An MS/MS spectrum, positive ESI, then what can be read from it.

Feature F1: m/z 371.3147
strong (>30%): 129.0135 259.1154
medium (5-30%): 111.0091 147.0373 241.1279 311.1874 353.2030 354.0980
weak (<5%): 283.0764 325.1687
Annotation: Composition C22H43O4+; not identified further. A better scan would help confirm this. Some main peaks are unassigned, so the spectrum may be mixed. Eluted at 728 s.

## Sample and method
Acquired on: LTQ Velos ETD
Preparation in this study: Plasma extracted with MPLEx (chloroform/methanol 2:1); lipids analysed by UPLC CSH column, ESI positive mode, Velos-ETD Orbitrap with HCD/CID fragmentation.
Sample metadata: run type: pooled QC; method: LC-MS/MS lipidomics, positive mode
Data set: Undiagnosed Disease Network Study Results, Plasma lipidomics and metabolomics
